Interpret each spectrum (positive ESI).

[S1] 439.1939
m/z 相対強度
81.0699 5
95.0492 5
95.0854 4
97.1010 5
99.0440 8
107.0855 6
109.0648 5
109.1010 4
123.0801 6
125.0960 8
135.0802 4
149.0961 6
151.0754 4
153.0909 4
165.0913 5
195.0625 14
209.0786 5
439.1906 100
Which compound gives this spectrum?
By mass alone: 149.0961 C10H13O+, 125.0960 C8H13O+, 109.1010 C8H13+, 109.0648 C7H9O+, 107.0855 C8H11+, 99.0440 C5H7O2+, 97.1010 C7H13+, 95.0854 C7H11+, 95.0492 C6H7O+, 81.0699 C6H9+. Tentative formulas, best first: C20H32NaO9+, score 0.26. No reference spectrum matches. Retention 2.9 min.

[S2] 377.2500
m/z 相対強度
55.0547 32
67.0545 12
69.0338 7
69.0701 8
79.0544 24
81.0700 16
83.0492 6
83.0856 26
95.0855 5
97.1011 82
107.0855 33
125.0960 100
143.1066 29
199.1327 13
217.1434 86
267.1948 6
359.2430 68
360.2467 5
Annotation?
By mass alone: 143.1066 C8H15O2+, 125.0960 C8H13O+, 107.0855 C8H11+, 97.1011 C7H13+, 95.0855 C7H11+, 83.0856 C6H11+, 83.0492 C5H7O+, 81.0700 C6H9+, 79.0544 C6H7+, 69.0701 C5H9+, 69.0338 C4H5O+, 67.0545 C5H7+, 55.0547 C4H7+. No confident formula. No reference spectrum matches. Retention 2.9 min.

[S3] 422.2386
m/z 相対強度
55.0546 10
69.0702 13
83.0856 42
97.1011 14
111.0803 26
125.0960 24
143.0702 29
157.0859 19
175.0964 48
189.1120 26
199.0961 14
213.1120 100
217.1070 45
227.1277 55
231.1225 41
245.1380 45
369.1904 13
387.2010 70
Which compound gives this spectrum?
Ion formula probably C19H36NO9+. Retention 2.9 min.
Fragment ions: 55.0546 C4H7+ | 69.0702 C5H9+ | 83.0856 C6H11+ | 97.1011 C7H13+ | 111.0803 C7H11O+ | 125.0960 C8H13O+ | 143.0702 C7H11O3+ | 157.0859 C8H13O3+ | 175.0964 C8H15O4+ | 189.1120 C9H17O4+ | 199.0961 C10H15O4+ | 213.1120 C11H17O4+ | 217.1070 C10H17O5+ | 227.1277 C12H19O4+ | 231.1225 C11H19O5+ | 245.1380 C12H21O5+ | 369.1904 C19H29O7+ loss of 2 H2O + NH3 | 387.2010 C19H31O8+ loss of H2O + NH3

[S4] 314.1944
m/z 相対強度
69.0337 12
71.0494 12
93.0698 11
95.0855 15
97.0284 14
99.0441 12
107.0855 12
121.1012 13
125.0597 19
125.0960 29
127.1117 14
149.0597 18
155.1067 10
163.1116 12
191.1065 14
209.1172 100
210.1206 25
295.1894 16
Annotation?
Ion formula probably C16H28NO5+. This ion alone may not settle the call. Retention 2.9 min.
Fragment ions: 69.0337 C4H5O+ | 71.0494 C4H7O+ | 93.0698 C7H9+ | 95.0855 C7H11+ | 97.0284 C5H5O2+ | 99.0441 C5H7O2+ | 107.0855 C8H11+ | 121.1012 C9H13+ | 125.0597 C7H9O2+ | 125.0960 C8H13O+ | 127.1117 C8H15O+ | 149.0597 C9H9O2+ | 155.1067 C9H15O2+ | 163.1116 C11H15O+ | 209.1172 C12H17O3+

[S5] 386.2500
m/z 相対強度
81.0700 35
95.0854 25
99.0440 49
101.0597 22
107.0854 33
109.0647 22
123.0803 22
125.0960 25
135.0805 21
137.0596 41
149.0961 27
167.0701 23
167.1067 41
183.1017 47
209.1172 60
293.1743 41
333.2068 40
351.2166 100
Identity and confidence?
By mass alone: 149.0961 C10H13O+, 135.0805 C9H11O+, 125.0960 C8H13O+, 109.0647 C7H9O+, 107.0854 C8H11+, 101.0597 C5H9O2+, 99.0440 C5H7O2+, 95.0854 C7H11+, 81.0700 C6H9+. No confident formula. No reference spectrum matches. Retention 2.9 min.

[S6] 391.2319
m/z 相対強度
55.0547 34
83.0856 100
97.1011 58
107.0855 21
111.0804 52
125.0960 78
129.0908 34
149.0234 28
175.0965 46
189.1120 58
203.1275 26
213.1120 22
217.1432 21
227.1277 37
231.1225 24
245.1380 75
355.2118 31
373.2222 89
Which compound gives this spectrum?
Ion formula probably C19H35O8+. Retention 2.9 min.
Fragment ions: 55.0547 C4H7+ | 83.0856 C6H11+ | 97.1011 C7H13+ | 107.0855 C8H11+ | 111.0804 C7H11O+ | 125.0960 C8H13O+ | 129.0908 C7H13O2+ | 149.0234 C8H5O3+ | 175.0965 C8H15O4+ | 189.1120 C9H17O4+ | 203.1275 C10H19O4+ | 213.1120 C11H17O4+ | 217.1432 C11H21O4+ | 227.1277 C12H19O4+ | 231.1225 C11H19O5+ | 245.1380 C12H21O5+ | 355.2118 C19H31O6+ loss of 2 H2O | 373.2222 C19H33O7+ loss of H2O

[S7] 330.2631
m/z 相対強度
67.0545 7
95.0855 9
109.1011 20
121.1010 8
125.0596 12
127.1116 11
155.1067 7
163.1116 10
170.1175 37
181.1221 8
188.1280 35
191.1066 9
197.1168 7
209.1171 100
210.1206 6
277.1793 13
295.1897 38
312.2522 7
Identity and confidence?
C18H36NO4+; most likely C18H35NO4 as [M+H]+. No structure assigned. Much of the strong signal is not assigned to this ion. Retention 3.0 min.

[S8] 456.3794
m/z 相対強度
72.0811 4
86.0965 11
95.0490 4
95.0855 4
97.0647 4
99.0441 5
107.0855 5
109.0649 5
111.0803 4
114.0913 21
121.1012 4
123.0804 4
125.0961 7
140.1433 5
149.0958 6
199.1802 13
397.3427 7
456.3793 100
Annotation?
Tentative formulas, best first: C25H50N3O4+, score 0.61. The first would be C25H49N3O4 as [M+H]+. Assuming C25H50N3O4+: peaks explained: 397.3427 C23H45N2O3+, 199.1802 C11H23N2O+, 149.0958 C10H13O+, 140.1433 C9H18N+, 125.0961 C8H13O+, 123.0804 C8H11O+, 121.1012 C9H13+, 114.0913 C6H12NO+, 111.0803 C7H11O+, 109.0649 C7H9O+, 107.0855 C8H11+, 99.0441 C5H7O2+, 97.0647 C6H9O+, 95.0855 C7H11+, 95.0490 C6H7O+, 86.0965 C5H12N+, 72.0811 C4H10N+. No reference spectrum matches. Retention 2.9 min.

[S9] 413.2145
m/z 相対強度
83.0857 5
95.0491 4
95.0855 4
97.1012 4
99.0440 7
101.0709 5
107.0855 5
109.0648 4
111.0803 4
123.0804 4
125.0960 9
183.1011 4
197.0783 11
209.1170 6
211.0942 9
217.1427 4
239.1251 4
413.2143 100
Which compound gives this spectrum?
C19H34NaO8+; most likely C19H34O8 as [M+Na]+. No structure assigned. Retention 2.9 min.
Fragment ions: 83.0857 C6H11+ | 95.0491 C6H7O+ | 95.0855 C7H11+ | 97.1012 C7H13+ | 99.0440 C5H7O2+ | 107.0855 C8H11+ | 109.0648 C7H9O+ | 111.0803 C7H11O+ | 123.0804 C8H11O+ | 125.0960 C8H13O+ | 183.1011 C10H15O3+ | 197.0783 C8H14NaO4+ | 209.1170 C12H17O3+ | 211.0942 C9H16NaO4+ | 217.1427 C11H21O4+ | 239.1251 C11H20NaO4+ | 413.2143 precursor

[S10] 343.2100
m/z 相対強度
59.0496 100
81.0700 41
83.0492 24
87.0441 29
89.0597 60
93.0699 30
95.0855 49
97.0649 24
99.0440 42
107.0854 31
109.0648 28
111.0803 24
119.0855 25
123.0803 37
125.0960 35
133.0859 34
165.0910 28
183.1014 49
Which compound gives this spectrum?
Ion formula probably C18H31O6+. Retention 2.9 min.
Fragment ions: 59.0496 C3H7O+ | 81.0700 C6H9+ | 83.0492 C5H7O+ | 87.0441 C4H7O2+ | 89.0597 C4H9O2+ | 93.0699 C7H9+ | 95.0855 C7H11+ | 97.0649 C6H9O+ | 99.0440 C5H7O2+ | 107.0854 C8H11+ | 109.0648 C7H9O+ | 111.0803 C7H11O+ | 119.0855 C9H11+ | 123.0803 C8H11O+ | 125.0960 C8H13O+ | 133.0859 C6H13O3+ | 165.0910 C10H13O2+ | 183.1014 C10H15O3+

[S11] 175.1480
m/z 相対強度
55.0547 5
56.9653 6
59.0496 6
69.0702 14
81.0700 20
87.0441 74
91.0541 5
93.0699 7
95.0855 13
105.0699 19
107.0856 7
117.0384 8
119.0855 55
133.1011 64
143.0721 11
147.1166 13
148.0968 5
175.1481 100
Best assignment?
The ion is C13H19+. Retention 2.9 min.
Fragment ions: 55.0547 C4H7+ | 69.0702 C5H9+ | 81.0700 C6H9+ loss of C7H10 | 91.0541 C7H7+ loss of C6H12 | 93.0699 C7H9+ loss of C6H10 | 95.0855 C7H11+ loss of C6H8 | 105.0699 C8H9+ loss of C5H10 | 107.0856 C8H11+ loss of C5H8 | 119.0855 C9H11+ loss of C4H8 | 133.1011 C10H13+ loss of C3H6 | 147.1166 C11H15+ loss of C2H4 | 175.1481 precursor

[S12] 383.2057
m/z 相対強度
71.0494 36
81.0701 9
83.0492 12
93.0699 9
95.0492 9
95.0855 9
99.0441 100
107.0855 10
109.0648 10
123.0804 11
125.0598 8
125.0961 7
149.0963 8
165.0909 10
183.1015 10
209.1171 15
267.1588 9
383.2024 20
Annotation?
Ion formula probably C20H31O7+. This ion alone may not settle the call. Retention 2.9 min.
Fragment ions: 71.0494 C4H7O+ | 81.0701 C6H9+ | 83.0492 C5H7O+ | 93.0699 C7H9+ | 95.0492 C6H7O+ | 95.0855 C7H11+ | 99.0441 C5H7O2+ | 107.0855 C8H11+ | 109.0648 C7H9O+ | 123.0804 C8H11O+ | 125.0598 C7H9O2+ | 125.0961 C8H13O+ | 149.0963 C10H13O+ | 165.0909 C10H13O2+ | 183.1015 C10H15O3+ | 209.1171 C12H17O3+ | 267.1588 C15H23O4+ | 383.2024 precursor

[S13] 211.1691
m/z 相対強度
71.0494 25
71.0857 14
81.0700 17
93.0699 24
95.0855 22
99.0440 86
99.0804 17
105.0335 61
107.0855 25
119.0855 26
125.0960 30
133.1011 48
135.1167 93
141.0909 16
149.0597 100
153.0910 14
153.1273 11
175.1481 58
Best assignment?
C13H23O2+; most likely C13H22O2 as [M+H]+. No structure assigned. Retention 2.9 min.
Fragment ions: 71.0494 C4H7O+ | 71.0857 C5H11+ | 81.0700 C6H9+ | 93.0699 C7H9+ | 95.0855 C7H11+ | 99.0440 C5H7O2+ | 99.0804 C6H11O+ | 107.0855 C8H11+ | 125.0960 C8H13O+ loss of C5H10O | 133.1011 C10H13+ loss of C3H10O2 | 135.1167 C10H15+ loss of C3H8O2 | 141.0909 C8H13O2+ loss of C5H10 | 153.0910 C9H13O2+ loss of C4H10 | 153.1273 C10H17O+ loss of C3H6O | 175.1481 C13H19+ loss of 2 H2O

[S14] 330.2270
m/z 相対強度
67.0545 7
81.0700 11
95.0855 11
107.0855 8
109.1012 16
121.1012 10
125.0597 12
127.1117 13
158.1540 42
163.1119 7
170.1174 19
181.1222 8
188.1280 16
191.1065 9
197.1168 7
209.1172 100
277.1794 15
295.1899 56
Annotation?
The ion is C17H32NO5+. Retention 2.9 min.
Fragment ions: 67.0545 C5H7+ | 81.0700 C6H9+ | 95.0855 C7H11+ | 107.0855 C8H11+ | 109.1012 C8H13+ | 121.1012 C9H13+ | 125.0597 C7H9O2+ | 127.1117 C8H15O+ | 158.1540 C9H20NO+ | 163.1119 C11H15O+ | 170.1174 C9H16NO2+ | 181.1222 C11H17O2+ | 188.1280 C9H18NO3+ | 197.1168 C11H17O3+ | 277.1794 C17H25O3+ loss of 2 H2O + NH3 | 295.1899 C17H27O4+ loss of H2O + NH3

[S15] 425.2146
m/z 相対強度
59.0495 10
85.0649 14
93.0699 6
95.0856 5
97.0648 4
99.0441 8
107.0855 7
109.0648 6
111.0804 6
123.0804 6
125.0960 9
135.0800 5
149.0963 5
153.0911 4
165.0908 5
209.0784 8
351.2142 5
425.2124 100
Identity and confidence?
Ion formula probably C20H34NaO8+. This ion alone may not settle the call. Retention 2.9 min.
Fragment ions: 59.0495 C3H7O+ | 85.0649 C5H9O+ | 93.0699 C7H9+ | 95.0856 C7H11+ | 97.0648 C6H9O+ | 99.0441 C5H7O2+ | 107.0855 C8H11+ | 109.0648 C7H9O+ | 111.0804 C7H11O+ | 123.0804 C8H11O+ | 125.0960 C8H13O+ | 135.0800 C9H11O+ | 149.0963 C10H13O+ | 153.0911 C9H13O2+ | 165.0908 C10H13O2+ | 209.0784 C9H14NaO4+ | 351.2142 C18H32NaO5+ loss of C2H2O3 | 425.2124 precursor

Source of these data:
Source given for the study: environmental samples
Mass spectrometer: Q Exactive
Preparation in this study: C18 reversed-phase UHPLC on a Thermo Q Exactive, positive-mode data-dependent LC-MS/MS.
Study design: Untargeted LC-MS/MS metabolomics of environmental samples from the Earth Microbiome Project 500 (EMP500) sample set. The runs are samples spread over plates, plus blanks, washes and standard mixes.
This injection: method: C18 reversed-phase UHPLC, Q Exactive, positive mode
Project: EMP 500 Metabolomics
Keywords: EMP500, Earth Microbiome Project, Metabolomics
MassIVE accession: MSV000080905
